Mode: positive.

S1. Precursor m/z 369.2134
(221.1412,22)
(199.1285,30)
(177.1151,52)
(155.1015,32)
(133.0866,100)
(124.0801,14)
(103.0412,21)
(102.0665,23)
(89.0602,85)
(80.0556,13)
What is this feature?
Likely magnesium adduct ion: MgC15H36NO5Cl+. RT = 3.2 min

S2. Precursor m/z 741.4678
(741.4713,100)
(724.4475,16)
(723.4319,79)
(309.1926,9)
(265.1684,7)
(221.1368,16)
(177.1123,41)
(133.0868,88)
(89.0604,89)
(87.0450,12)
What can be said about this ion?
Small ions: 89.0604 C4H9O2+. Commonly read as 89.0604 (polyethylene glycol unit), though other structures fit. No formula scored well. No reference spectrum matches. RT = 3.2 min

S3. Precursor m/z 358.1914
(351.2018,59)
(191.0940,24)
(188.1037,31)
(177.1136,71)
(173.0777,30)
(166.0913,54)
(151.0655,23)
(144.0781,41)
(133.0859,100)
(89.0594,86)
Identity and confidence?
Small ions: 89.0594 C4H9O2+. Commonly read as 89.0594 (polyethylene glycol unit), though other structures fit. No formula scored well. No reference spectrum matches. RT = 3.2 min

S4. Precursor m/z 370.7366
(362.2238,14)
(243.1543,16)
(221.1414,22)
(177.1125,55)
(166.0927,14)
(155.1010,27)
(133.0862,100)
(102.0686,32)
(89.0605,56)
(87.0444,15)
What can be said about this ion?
Small ions: 89.0605 C4H9O2+, 87.0444 C4H7O2+. Commonly read as 89.0605 (polyethylene glycol unit), though other structures fit. No formula scored well. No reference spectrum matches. RT = 3.2 min

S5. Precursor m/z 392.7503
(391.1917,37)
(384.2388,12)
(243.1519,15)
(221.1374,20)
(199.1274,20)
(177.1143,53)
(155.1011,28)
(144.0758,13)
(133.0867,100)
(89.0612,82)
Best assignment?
Small ions: 144.0758 C5H10N3O2+. No formula scored well. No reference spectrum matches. RT = 3.3 min

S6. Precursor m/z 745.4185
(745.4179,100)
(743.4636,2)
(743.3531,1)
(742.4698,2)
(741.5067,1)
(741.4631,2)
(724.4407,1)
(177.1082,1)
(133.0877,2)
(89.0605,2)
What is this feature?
Tentative composition C32H66NaO17+. This scan alone may not settle the call. RT = 3.2 min

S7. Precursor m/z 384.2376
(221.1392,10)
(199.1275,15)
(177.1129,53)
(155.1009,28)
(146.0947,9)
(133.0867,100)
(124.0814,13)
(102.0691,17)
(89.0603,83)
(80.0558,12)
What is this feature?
Tentative composition C20H34NO6+. This scan alone may not settle the call. RT = 3.3 min

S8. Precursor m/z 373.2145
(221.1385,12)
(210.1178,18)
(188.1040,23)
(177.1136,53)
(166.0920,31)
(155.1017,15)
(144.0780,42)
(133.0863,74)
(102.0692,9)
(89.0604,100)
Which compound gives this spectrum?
Likely magnesium adduct ion: MgC11H33N4O8+. RT = 3.2 min

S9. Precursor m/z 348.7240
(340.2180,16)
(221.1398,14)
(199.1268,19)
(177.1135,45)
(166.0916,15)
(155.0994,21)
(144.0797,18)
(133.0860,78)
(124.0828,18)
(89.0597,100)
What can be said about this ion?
Small ions: 144.0797 C10H10N+, 89.0597 C4H9O2+. Commonly read as 89.0597 (polyethylene glycol unit), though other structures fit. No formula scored well. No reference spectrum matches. RT = 3.2 min

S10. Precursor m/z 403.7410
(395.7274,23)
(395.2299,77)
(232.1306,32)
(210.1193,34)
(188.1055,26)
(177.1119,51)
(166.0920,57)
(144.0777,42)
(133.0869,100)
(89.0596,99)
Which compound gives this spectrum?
Small ions: 89.0596 C4H9O2+. Commonly read as 89.0596 (polyethylene glycol unit), though other structures fit. No formula scored well. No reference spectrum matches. RT = 3.3 min

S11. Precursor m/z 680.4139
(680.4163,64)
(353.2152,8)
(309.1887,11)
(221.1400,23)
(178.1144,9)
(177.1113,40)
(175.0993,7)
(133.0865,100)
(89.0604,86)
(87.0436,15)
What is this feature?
Small ions: 89.0604 C4H9O2+, 87.0436 C4H7O2+. Commonly read as 89.0604 (polyethylene glycol unit), though other structures fit. No formula scored well. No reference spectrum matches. RT = 3.2 min

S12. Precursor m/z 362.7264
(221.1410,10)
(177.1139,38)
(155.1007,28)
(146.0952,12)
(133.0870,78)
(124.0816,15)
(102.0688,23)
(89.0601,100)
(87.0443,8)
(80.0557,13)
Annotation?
Small ions: 89.0601 C4H9O2+, 87.0443 C4H7O2+. Commonly read as 89.0601 (polyethylene glycol unit), though other structures fit. No formula scored well. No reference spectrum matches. RT = 3.2 min

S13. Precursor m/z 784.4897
(784.4899,100) precursor
(781.3774,2)
(767.4553,13)
(177.1128,11) C8H17O4+
(175.0962,4) C8H15O4+
(134.0887,2)
(133.0877,28)
(131.0682,2)
(89.0606,28)
(87.0444,4) C4H7O2+
What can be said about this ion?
Tentative composition C34H74NO18+. This scan alone may not settle the call. RT = 3.3 min

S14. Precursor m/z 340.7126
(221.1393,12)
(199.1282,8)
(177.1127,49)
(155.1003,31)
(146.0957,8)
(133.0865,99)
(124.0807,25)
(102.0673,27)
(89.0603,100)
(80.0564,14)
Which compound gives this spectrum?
Small ions: 89.0603 C4H9O2+. Commonly read as 89.0603 (polyethylene glycol unit), though other structures fit. No formula scored well. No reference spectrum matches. RT = 3.2 min

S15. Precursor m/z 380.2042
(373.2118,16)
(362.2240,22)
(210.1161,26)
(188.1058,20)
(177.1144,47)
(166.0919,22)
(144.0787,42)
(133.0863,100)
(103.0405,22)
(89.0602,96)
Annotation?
Likely magnesium adduct ion: MgC17H30N3O5+. RT = 3.2 min

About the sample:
Sample origin: Homo sapiens
Acquired on: maXis
Preparation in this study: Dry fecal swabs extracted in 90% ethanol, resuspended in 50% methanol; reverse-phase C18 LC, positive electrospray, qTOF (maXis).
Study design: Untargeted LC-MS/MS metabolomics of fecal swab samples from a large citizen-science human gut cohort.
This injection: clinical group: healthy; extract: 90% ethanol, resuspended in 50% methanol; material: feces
Data set: AmericanGut3K dataset
Tags: Fecal
